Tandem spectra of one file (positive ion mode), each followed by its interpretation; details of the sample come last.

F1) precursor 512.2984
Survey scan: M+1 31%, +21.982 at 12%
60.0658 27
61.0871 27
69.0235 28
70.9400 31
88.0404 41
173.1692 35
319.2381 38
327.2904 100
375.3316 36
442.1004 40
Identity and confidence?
Probably LPS 17:0, C23H46NO9P, as [M+H]+. Retention 77 s. Collision energy 30.

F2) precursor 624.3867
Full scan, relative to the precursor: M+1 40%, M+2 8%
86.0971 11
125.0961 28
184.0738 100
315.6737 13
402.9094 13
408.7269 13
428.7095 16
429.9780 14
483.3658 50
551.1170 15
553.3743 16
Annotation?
Best ion formula, uncertain: C30H59NO10P+. A better scan would help confirm this. Estimated probability 0.70. Retention 82 s. Collision energy 30.
Peak assignments: 184.0738 C5H15NO4P+ | 125.0961 C8H13O+ | 86.0971 C5H12N+

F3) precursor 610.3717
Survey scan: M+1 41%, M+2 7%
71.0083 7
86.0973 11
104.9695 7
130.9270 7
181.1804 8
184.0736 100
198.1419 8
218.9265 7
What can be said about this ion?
Probably PC 21:1;O2, C29H56NO10P, as [M+H]+. Estimated probability 0.80. Retention 61 s. Collision energy 30.
Peak assignments: 184.0736 C5H15NO4P+ | 86.0973 C5H12N+

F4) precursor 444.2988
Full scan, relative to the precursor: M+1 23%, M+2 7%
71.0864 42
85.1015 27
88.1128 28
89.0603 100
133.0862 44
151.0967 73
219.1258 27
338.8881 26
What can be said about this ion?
Best ion formula, uncertain: C20H46NO7S+. Estimated probability 0.74. Retention 76 s. Collision energy 30.
Peak assignments: 151.0967 C6H15O4+ | 133.0862 C6H13O3+ | 89.0603 C4H9O2+ | 85.1015 C6H13+ | 71.0864 C5H11+

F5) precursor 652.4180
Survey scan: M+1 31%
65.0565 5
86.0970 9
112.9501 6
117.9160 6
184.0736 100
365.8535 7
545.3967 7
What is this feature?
Tentatively the lipid PC 24:1;O2 (C32H63NO10P, [M]+). Estimated probability 0.55. Retention 74 s. Collision energy 30.
Peak assignments: 184.0736 C5H15NO4P+ | 86.0970 C5H12N+

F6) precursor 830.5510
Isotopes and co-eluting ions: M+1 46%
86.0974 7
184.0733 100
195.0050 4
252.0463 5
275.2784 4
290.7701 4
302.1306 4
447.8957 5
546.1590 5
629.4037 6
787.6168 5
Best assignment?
Likely formula C44H80NO11P ([M+H]+, ion C44H81NO11P+). A better scan would help confirm this. Estimated probability 0.75. Retention 86 s. Collision energy 30.
Peak assignments: 629.4037 C30H62O11P+ | 184.0733 C5H15NO4P+ | 86.0974 C5H12N+

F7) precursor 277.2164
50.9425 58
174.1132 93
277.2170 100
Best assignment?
Best ion formula, uncertain: C18H29O2+. Possibly formed in the source. The spectrum may be mixed. Retention 62 s. Collision energy 30.

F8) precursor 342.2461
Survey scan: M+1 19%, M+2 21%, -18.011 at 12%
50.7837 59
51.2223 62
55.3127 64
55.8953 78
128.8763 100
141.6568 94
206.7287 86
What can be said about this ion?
Best ion formula, uncertain: C19H36NO2S+. Another ion of the same compound would help confirm this. Much of the strong signal is not assigned to this ion. Retention 73 s. Collision energy 30.

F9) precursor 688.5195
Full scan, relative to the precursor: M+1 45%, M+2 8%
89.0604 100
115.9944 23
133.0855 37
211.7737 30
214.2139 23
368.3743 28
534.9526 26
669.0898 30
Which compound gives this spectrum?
Best ion formula, uncertain: C34H74NO12+. Much of the strong signal is not assigned to this ion. Retention 81 s. Collision energy 30.

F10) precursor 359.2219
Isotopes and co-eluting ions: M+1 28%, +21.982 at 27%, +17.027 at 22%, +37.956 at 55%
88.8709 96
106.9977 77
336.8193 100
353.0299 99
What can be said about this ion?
Ion formula C22H31O4+; adduct and structure open. A better scan would help confirm this. Much of the strong signal is not assigned to this ion. Retention 48 s. Collision energy 30.

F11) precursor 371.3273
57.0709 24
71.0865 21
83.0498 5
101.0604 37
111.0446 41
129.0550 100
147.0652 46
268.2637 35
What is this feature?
Small ions: 111.0446 C6H7O2+, 101.0604 C5H9O2+, 83.0498 C5H7O+, 71.0865 C5H11+. The spectrum may be mixed. Retention 57 s. Collision energy 30.

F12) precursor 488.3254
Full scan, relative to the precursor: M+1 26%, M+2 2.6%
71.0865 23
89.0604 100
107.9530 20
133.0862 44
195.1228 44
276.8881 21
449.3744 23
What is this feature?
Small ions: 89.0604 C4H9O2+, 71.0865 C5H11+. Often a marker: 89.0604 (polyethylene glycol unit); isomers are possible. Retention 77 s. Collision energy 30.

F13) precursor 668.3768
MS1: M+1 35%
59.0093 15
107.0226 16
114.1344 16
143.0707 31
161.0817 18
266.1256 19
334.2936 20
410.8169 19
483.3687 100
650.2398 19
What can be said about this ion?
Probably PS 25:1;O2, C31H58NO12P, as [M+H]+. A better scan would help confirm this. Estimated probability 0.75. Retention 75 s. Collision energy 30.
Peak assignments: 483.3687 C28H51O6+ | 266.1256 C10H20NO7+ | 161.0817 C7H13O4+ | 143.0707 C7H11O3+

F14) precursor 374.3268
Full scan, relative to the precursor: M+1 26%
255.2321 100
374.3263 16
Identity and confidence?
Best ion formula, uncertain: C21H44NO4+. A better scan would help confirm this. Estimated probability 0.80. Retention 64 s. Collision energy 30.
Peak assignments: 374.3263 C21H44NO4+ precursor | 255.2321 C16H31O2+

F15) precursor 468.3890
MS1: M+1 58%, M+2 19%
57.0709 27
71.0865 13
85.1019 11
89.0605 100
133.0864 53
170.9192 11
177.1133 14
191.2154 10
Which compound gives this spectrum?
Tentatively Hexaethylene glycol monododecyl ether, CCCCCCCCCCCCOCCOCCOCCOCCOCCOCCO or a related isomer (C24H50O7, [M+NH4]+). Likely class: Organooxygen compounds. Estimated probability 0.54. Retention 87 s. Collision energy 30.
Possible structures for C24H50O7 [M+NH4]+ (probability): Hexaethylene glycol monododecyl ether, CCCCCCCCCCCCOCCOCCOCCOCCOCCOCCO (0.54) | not listed (0.46)
Peak assignments: 85.1019 C6H13+ | 71.0865 C5H11+ | 57.0709 C4H9+

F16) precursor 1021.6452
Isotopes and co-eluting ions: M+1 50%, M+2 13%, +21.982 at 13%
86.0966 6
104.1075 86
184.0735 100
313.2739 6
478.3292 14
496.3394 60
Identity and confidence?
Small ions: 104.1075 C5H14NO+, 86.0966 C5H12N+. Often a marker: 104.1075 (choline); isomers are possible. Retention 85 s. Collision energy 30.

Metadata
Species: Homo sapiens
MS platform: Thermo Q Exactive Orbitrap
Run details: clinical group: healthy control; material: whole blood; method: reversed-phase C18, positive mode; extract: methanol; sample source: Whole blood; disease state: Healthy control
Dataset: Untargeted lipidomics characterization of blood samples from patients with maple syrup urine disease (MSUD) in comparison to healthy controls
